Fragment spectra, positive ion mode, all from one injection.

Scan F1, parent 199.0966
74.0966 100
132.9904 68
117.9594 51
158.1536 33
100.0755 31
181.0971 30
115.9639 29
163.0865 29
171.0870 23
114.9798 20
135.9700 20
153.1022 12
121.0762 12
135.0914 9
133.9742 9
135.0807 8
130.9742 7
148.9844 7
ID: Tentative composition C10H15O4+. This spectrum alone may not be enough to confirm it. Much of the strong signal is not assigned to this ion. Retention time: 8.8 min.

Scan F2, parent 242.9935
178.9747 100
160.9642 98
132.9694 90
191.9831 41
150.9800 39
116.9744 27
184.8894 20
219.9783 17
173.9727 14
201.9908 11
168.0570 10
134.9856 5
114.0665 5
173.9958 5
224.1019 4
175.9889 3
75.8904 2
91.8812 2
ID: Likely inorganic or metal-containing ion. Confidence 0.80. Retention time: 9.0 min.

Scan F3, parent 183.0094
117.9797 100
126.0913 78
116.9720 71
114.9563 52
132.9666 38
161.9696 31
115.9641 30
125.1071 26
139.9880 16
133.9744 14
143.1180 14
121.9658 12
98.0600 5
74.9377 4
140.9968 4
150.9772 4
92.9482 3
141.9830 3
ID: Likely inorganic or metal-containing ion. Confidence 0.80. Retention time: 9.7 min.

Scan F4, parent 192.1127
192.1120 100 C10H14N3O+ precursor
150.1022 43 C8H12N3+ (loss of C2H2O)
146.0963 26
151.0970 26
133.0759 17 C8H9N2+ (loss of C2H5NO)
151.0857 15 C8H11N2O+ (loss of C2H3N)
149.0818 14
175.0855 14
109.0759 13 C6H9N2+ (loss of C4H5NO)
148.0865 12 C8H10N3+ (loss of C2H4O)
152.0811 12 C7H10N3O+ (loss of C3H4)
120.0800 11 C8H10N+ (loss of C2H4N2O)
174.1020 9 C10H12N3+ (loss of H2O)
164.1172 8 C9H14N3+ (loss of CO)
149.1066 8 C9H13N2+ (loss of HNCO)
124.0858 8
151.1222 8
110.0708 7 C5H8N3+ (loss of C5H6O)
ID: Tentative composition C10H14N3O+. Confidence 0.78. Retention time: 11.7 min.

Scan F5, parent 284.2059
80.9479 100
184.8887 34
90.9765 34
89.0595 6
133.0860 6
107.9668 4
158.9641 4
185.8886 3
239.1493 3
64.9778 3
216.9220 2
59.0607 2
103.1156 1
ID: Unknown. Retention time: 11.8 min.

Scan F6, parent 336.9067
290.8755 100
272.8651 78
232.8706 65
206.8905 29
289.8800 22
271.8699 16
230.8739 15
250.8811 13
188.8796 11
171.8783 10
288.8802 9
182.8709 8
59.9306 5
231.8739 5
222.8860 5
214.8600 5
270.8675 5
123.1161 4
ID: Likely inorganic or metal-containing ion. Confidence 0.80. Retention time: 11.9 min.

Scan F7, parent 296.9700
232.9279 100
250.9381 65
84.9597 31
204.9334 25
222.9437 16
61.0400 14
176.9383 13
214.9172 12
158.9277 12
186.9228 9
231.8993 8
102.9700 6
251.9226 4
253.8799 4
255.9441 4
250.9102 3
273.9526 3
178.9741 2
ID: Likely inorganic or metal-containing ion. Confidence 0.80. Retention time: 12.0 min.

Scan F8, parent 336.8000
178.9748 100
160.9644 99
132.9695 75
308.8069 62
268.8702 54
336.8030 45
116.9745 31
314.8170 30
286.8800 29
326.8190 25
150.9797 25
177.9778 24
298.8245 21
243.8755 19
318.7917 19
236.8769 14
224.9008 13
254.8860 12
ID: Likely inorganic or metal-containing ion. Confidence 0.65. Retention time: 12.2 min.

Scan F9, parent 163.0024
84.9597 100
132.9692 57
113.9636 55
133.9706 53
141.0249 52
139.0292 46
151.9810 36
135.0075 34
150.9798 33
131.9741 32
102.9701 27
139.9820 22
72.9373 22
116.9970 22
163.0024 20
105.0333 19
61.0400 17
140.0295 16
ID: Likely inorganic or metal-containing ion. Confidence 0.80. Retention time: 12.2 min.

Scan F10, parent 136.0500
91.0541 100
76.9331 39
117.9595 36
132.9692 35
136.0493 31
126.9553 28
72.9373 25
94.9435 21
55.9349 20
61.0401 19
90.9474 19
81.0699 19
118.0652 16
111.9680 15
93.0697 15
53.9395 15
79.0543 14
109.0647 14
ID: Small ions: 91.0541 C7H7+, 81.0699 C6H9+, 79.0543 C6H7+. Retention time: 12.3 min.

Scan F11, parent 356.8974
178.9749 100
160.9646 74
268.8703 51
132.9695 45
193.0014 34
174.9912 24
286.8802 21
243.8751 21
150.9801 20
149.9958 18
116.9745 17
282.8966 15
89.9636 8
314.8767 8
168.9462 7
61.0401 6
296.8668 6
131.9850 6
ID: Likely inorganic or metal-containing ion. Confidence 0.80. Retention time: 12.4 min.

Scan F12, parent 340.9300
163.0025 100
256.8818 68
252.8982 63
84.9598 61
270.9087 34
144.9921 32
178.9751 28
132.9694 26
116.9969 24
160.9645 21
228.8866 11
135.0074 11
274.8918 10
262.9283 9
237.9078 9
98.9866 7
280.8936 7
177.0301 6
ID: Likely inorganic or metal-containing ion. Confidence 0.80. Retention time: 12.5 min.

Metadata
Organism or sample type: Homo sapiens
Instrument: Q Exactive
Preparation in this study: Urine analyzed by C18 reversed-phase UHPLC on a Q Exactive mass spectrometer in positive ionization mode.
Study design: Urine metabolomics of children and adolescents comparing healthy participants with those with type 1 diabetes. Untargeted LC-MS/MS profiling of urine samples, with solvent blanks, washes and standard mixes as controls.
Sample metadata: method: C18 RP-UHPLC positive mode, Q Exactive; clinical group: type 1 diabetes; material: urine
Title: SEED Grants - - Urine
Tags: GNPS, Urine, SEED Grants, Metabolomics
